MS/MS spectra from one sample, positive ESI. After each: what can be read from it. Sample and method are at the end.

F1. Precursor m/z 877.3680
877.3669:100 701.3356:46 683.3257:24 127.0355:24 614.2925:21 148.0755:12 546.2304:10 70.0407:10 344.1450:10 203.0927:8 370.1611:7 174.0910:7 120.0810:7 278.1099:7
By mass alone: 120.0810 C8H10N+, 70.0407 C2H4N3+. Commonly read as 120.0810 (phenylalanine immonium), though other structures fit. Retention 5.7 min.

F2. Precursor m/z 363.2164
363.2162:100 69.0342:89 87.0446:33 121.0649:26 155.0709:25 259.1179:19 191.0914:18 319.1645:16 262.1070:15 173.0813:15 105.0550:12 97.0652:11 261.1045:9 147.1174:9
Likely Hydrocortisone, CC12CCC(=O)C=C1CCC1C2C(O)CC2(C)C1CCC2(O)C(=O)CO or a close isomer (C21H30O5, [M+H]+). Likely class: Steroids and steroid derivatives. Confidence 0.76. Retention 6.0 min.
Peak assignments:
- m/z 69.0342 C4H5O+
- m/z 87.0446 C4H7O2+
- m/z 97.0652 C6H9O+
- m/z 105.0550 C4H9O3+
- m/z 121.0649 C8H9O+
- m/z 147.1174 C11H15+
- m/z 155.0709 C8H11O3+
- m/z 173.0813 C8H13O4+
- m/z 191.0914 C8H15O5+
- m/z 363.2162 precursor
Possible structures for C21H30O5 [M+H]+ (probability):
- Hydrocortisone, CC12CCC(=O)C=C1CCC1C2C(O)CC2(C)C1CCC2(O)C(=O)CO 14%
- 18-hydroxycorticosterone, CC12CCC(=O)C=C1CCC1C2C(O)CC2(CO)C(C(=O)CO)CCC12 8%
- CC12CCC(=O)C=C1CCC1C2CCC2(C)C(O)(C(=O)CO)CCC12O 5%
- CC12CCC(=O)C=C1CCC1C2C(O)CC23COC(O)(CO)C2CCC13 5%
- CC12CCC(=O)C=C1CCC1C2C(O)CC2(C)C1CCC21OC1(O)CO 4%
- not listed 64%

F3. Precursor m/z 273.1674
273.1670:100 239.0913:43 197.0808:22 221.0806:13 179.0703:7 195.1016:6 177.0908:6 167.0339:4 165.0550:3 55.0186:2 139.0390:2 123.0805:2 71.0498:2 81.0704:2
Ion formula C12H26NaO5+; adduct and structure open. Another ion of the same compound would help confirm this. Retention 5.4 min.

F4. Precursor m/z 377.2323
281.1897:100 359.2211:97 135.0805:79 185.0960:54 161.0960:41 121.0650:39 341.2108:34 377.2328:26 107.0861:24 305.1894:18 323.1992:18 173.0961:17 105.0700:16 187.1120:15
C22H33O5+; most likely C22H32O5 as [M+H]+. No structure assigned. Retention 5.8 min.

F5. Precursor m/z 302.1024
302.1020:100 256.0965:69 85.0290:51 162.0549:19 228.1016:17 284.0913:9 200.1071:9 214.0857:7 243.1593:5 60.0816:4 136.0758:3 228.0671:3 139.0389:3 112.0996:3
Ion formula C16H16NO5+; adduct and structure open. Retention 5.8 min.

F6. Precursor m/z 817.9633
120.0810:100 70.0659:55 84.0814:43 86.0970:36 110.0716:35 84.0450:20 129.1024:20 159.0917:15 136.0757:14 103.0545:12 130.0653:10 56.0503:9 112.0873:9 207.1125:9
By mass alone: 136.0757 C8H10NO+, 130.0653 C9H8N+, 129.1024 C6H13N2O+, 120.0810 C8H10N+, 112.0873 C5H10N3+, 110.0716 C5H8N3+, 103.0545 C8H7+, 86.0970 C5H12N+, 84.0814 C5H10N+, 84.0450 C4H6NO+, 70.0659 C4H8N+. Commonly read as 120.0810 (phenylalanine immonium), 110.0716 (histidine immonium), 86.0970 (leucine or isoleucine immonium), though other structures fit. Retention 5.6 min.

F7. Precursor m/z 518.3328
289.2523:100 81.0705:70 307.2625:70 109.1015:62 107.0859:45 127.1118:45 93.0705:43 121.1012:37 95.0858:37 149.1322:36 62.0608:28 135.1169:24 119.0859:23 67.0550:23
Tentative composition C26H48NO9+. Confidence 0.66. Retention 6.8 min.
Peak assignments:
- m/z 67.0550 C5H7+
- m/z 81.0705 C6H9+
- m/z 93.0705 C7H9+
- m/z 95.0858 C7H11+
- m/z 107.0859 C8H11+
- m/z 109.1015 C8H13+
- m/z 119.0859 C9H11+
- m/z 121.1012 C9H13+
- m/z 127.1118 C8H15O+
- m/z 135.1169 C10H15+
- m/z 149.1322 C11H17+

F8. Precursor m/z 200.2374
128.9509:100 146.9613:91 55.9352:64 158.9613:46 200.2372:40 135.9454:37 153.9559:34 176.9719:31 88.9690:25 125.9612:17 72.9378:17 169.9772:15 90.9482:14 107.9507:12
Tentative composition C13H30N+. This spectrum alone may not be enough to confirm it. Some main peaks are unassigned, so the spectrum may be mixed. Retention 6.3 min.

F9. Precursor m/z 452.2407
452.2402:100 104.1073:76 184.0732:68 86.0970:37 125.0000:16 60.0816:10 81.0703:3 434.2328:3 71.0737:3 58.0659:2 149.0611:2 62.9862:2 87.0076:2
C20H39NO8P+; most likely C20H38NO8P as [M+H]+. No structure assigned. Confidence 0.85. Retention 5.7 min.
Peak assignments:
- m/z 60.0816 C3H10N+
- m/z 81.0703 C6H9+
- m/z 86.0970 C5H12N+
- m/z 104.1073 C5H14NO+
- m/z 125.0000 C2H6O4P+
- m/z 184.0732 C5H15NO4P+
- m/z 434.2328 C20H37NO7P+
- m/z 452.2402 precursor

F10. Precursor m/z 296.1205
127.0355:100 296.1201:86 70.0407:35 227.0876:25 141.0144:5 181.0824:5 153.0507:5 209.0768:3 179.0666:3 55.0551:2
[M+H]+ of C14H15F2N3O2; best candidate, uncertain: OCC1COC(Cn2cncn2)(c2ccc(F)cc2F)C1. Likely class: Benzene and substituted derivatives. Confidence 0.69. Retention 5.8 min.
Peak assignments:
- m/z 127.0355 C7H5F2+
- m/z 153.0507 C9H7F2+
- m/z 181.0824 C11H11F2+
- m/z 227.0876 C10H11F2N3O+•
- m/z 296.1201 precursor
Possible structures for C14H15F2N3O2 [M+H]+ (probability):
- OCC1COC(Cn2cncn2)(c2ccc(F)cc2F)C1 69%
- not listed 31%

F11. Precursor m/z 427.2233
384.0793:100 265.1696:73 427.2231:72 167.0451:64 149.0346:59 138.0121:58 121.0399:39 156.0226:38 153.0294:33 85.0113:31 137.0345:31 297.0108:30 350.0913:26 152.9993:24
By mass alone: 149.0346 C7H5N2O2+, 137.0345 C6H5N2O2+. Retention 5.4 min.

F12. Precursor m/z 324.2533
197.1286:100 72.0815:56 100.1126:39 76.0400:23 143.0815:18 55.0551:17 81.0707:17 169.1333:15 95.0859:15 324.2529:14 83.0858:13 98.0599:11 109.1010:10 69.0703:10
Tentative composition C19H34NO3+. Confidence 0.80. Retention 6.7 min.
Peak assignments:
- m/z 55.0551 C4H7+
- m/z 69.0703 C5H9+
- m/z 72.0815 C4H10N+
- m/z 76.0400 C2H6NO2+
- m/z 81.0707 C6H9+
- m/z 83.0858 C6H11+
- m/z 95.0859 C7H11+
- m/z 98.0599 C5H8NO+
- m/z 100.1126 C6H14N+
- m/z 109.1010 C8H13+
- m/z 324.2529 precursor

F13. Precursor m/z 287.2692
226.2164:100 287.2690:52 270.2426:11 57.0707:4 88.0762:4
C16H35N2O2+; most likely C16H34N2O2 as [M+H]+. No structure assigned. Retention 6.6 min.

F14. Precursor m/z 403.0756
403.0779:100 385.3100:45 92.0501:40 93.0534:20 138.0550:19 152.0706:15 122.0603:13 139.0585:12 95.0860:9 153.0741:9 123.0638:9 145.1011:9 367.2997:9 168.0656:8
By mass alone: 138.0550 C7H8NO2+, 122.0603 C7H8NO+, 95.0860 C7H11+, 92.0501 C6H6N+. Retention 6.2 min.

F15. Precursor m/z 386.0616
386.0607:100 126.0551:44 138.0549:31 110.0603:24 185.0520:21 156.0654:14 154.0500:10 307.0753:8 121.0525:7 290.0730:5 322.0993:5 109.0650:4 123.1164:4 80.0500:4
By mass alone: 154.0500 C7H8NO3+, 126.0551 C6H8NO2+, 110.0603 C6H8NO+, 109.0650 C7H9O+, 80.0500 C5H6N+. Retention 6.5 min.

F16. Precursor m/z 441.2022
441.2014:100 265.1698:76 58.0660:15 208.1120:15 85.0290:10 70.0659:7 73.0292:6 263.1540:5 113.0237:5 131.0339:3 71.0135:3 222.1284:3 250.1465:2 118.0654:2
Tentative composition C24H29N2O6+. Retention 5.5 min.

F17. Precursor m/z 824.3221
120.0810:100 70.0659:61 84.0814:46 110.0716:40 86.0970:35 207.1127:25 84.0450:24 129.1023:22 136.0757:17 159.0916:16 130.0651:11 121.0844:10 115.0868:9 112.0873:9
By mass alone: 136.0757 C8H10NO+, 130.0651 C9H8N+, 129.1023 C6H13N2O+, 120.0810 C8H10N+, 115.0868 C5H11N2O+, 112.0873 C5H10N3+, 110.0716 C5H8N3+, 86.0970 C5H12N+, 84.0814 C5H10N+, 84.0450 C4H6NO+, 70.0659 C4H8N+. Commonly read as 136.0757 (tyrosine immonium), 120.0810 (phenylalanine immonium), 110.0716 (histidine immonium), though other structures fit. Retention 5.7 min.

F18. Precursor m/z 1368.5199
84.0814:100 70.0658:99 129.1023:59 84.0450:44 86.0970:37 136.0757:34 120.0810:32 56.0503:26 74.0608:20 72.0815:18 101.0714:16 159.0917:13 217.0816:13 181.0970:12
By mass alone: 136.0757 C8H10NO+, 129.1023 C6H13N2O+, 120.0810 C8H10N+, 101.0714 C4H9N2O+, 86.0970 C5H12N+, 84.0814 C5H10N+, 84.0450 C4H6NO+, 74.0608 C3H8NO+, 72.0815 C4H10N+, 70.0658 C4H8N+. Commonly read as 136.0757 (tyrosine immonium), 120.0810 (phenylalanine immonium), 86.0970 (leucine or isoleucine immonium), though other structures fit. Retention 6.6 min.

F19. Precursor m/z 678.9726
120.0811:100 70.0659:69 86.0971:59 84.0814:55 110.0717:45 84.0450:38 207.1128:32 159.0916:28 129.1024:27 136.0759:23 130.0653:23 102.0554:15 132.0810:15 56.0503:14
By mass alone: 136.0759 C8H10NO+, 132.0810 C9H10N+, 130.0653 C9H8N+, 129.1024 C6H13N2O+, 120.0811 C8H10N+, 110.0717 C5H8N3+, 102.0554 C4H8NO2+, 86.0971 C5H12N+, 84.0814 C5H10N+, 84.0450 C4H6NO+, 70.0659 C4H8N+. Commonly read as 136.0759 (tyrosine immonium), 130.0653 (indole methylene), 120.0811 (phenylalanine immonium), though other structures fit. Retention 5.6 min.

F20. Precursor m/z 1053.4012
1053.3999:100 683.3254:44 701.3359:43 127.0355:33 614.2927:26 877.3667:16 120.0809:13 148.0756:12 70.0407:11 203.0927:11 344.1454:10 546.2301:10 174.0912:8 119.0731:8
C49H59F2N8O16+; most likely C49H58F2N8O16 as [M+H]+. No structure assigned. Confidence 0.82. Retention 5.6 min.
Peak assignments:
- m/z 120.0809 C8H10N+
- m/z 1053.3999 precursor

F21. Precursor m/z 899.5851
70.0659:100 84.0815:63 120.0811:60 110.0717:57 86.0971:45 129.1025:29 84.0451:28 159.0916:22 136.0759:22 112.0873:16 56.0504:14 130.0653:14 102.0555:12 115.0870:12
By mass alone: 136.0759 C8H10NO+, 130.0653 C9H8N+, 129.1025 C6H13N2O+, 120.0811 C8H10N+, 115.0870 C5H11N2O+, 112.0873 C5H10N3+, 110.0717 C5H8N3+, 102.0555 C4H8NO2+, 86.0971 C5H12N+, 84.0815 C5H10N+, 84.0451 C4H6NO+, 70.0659 C4H8N+. Commonly read as 136.0759 (tyrosine immonium), 120.0811 (phenylalanine immonium), 110.0717 (histidine immonium), though other structures fit. Retention 5.5 min.

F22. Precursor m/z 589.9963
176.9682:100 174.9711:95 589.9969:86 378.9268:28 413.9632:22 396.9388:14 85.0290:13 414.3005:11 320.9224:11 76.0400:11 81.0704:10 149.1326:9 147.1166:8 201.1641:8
By mass alone: 149.1326 C11H17+, 85.0290 C4H5O2+, 81.0704 C6H9+, 76.0400 C2H6NO2+. Retention 6.4 min.

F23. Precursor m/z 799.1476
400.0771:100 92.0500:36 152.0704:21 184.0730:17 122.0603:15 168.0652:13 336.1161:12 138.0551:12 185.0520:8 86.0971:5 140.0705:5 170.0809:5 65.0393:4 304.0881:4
Likely COc1ccnc(CS(=O)(=O)c2nc3ccc(OC(F)F)cc3[nH]2)c1OC (C16H15F2N3O5S, [2M+H]+). Likely class: Benzimidazoles. Another ion of the same compound would help confirm this. Confidence 0.71. Retention 6.2 min.
Peak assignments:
- m/z 86.0971 C5H12N+
- m/z 122.0603 C7H8NO+
- m/z 138.0551 C7H8NO2+ from *c1nccc(OC)c1OC
- m/z 140.0705 C7H10NO2+ from *c1nccc(OC)c1OC
- m/z 152.0704 C8H10NO2+ from *Cc1nccc(OC)c1OC
- m/z 168.0652 C6H12F2NS+

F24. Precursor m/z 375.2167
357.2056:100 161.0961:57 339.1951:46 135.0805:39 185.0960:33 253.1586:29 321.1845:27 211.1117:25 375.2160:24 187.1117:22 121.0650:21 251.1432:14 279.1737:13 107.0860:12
Ion formula C22H31O5+; adduct and structure open. Retention 6.3 min.

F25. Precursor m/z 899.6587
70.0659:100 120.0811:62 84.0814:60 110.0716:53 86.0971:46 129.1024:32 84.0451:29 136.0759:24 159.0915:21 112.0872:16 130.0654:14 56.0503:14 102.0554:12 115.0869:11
By mass alone: 136.0759 C8H10NO+, 130.0654 C9H8N+, 129.1024 C6H13N2O+, 120.0811 C8H10N+, 115.0869 C5H11N2O+, 112.0872 C5H10N3+, 110.0716 C5H8N3+, 102.0554 C4H8NO2+, 86.0971 C5H12N+, 84.0814 C5H10N+, 84.0451 C4H6NO+, 70.0659 C4H8N+. Commonly read as 136.0759 (tyrosine immonium), 120.0811 (phenylalanine immonium), 110.0716 (histidine immonium), though other structures fit. Retention 5.5 min.

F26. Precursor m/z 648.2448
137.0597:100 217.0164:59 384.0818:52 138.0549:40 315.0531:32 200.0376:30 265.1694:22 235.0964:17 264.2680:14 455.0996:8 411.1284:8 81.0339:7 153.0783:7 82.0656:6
Tentative composition C28H38N7O9S+. Another ion of the same compound would help confirm this. Confidence 0.65. Retention 5.6 min.
Peak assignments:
- m/z 81.0339 C5H5O+
- m/z 82.0656 C5H8N+
- m/z 137.0597 C8H9O2+
- m/z 138.0549 C7H8NO2+
- m/z 153.0783 C6H9N4O+
- m/z 235.0964 C11H13N3O3+•
- m/z 265.1694 C10H25N4O2S+
- m/z 384.0818 C16H12N6O6+•
- m/z 455.0996 C16H19N6O8S+

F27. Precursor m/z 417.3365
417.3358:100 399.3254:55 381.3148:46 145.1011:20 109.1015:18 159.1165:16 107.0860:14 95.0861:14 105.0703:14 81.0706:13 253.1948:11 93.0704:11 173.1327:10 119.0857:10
C27H45O3+; most likely C27H48O5 as [M+H-2H2O]+. No structure assigned. Likely class: Steroids and steroid derivatives. Confidence 0.89. Retention 6.5 min.
Peak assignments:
- m/z 81.0706 C6H9+
- m/z 93.0704 C7H9+
- m/z 95.0861 C7H11+
- m/z 105.0703 C8H9+
- m/z 107.0860 C8H11+
- m/z 109.1015 C8H13+
- m/z 119.0857 C9H11+
- m/z 145.1011 C11H13+
- m/z 159.1165 C12H15+
- m/z 173.1327 C13H17+
- m/z 417.3358 precursor
Possible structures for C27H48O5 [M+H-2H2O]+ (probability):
- CC(CO)CC(O)CC(C)C1CCC2C3C(O)CC4CC(O)CCC4(C)C3CC(O)C12C 6%
- Latimerol, CC(CCCC(CO)CO)C1CCC2C3C(O)CC4CC(O)CCC4(C)C3CC(O)C12C 5%
- 5beta-Bufol, CC(CCCC(C)(O)CO)C1CCC2C3C(O)CC4CC(O)CCC4(C)C3CC(O)C12C 4%
- not listed 85%

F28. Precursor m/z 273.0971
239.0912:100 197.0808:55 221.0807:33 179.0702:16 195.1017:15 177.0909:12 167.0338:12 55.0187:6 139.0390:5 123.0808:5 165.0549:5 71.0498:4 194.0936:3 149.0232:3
Ion formula C12H17O7+; adduct and structure open. Retention 5.4 min.

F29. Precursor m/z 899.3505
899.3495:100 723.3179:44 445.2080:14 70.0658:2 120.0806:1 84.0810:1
[M+Na]+ of C43H50F2N8O10; a weak lead is CCC(C(C)OC1OC(C(=O)O)C(O)C(O)C1O)n1ncn(-c2ccc(N3CCN(c4ccc(OCC5COC(Cn6cncn6)(c6ccc(F)cc6F)C5)cc4)CC3)cc2)c1=O or something close to it. Another ion of the same compound would help confirm this. Confidence 0.57. Retention 6.7 min.

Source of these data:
Source: Homo sapiens
Study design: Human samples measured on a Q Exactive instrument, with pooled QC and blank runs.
Sample metadata: method: Q Exactive
Dataset: data grenoble-08-06-2020-blabla
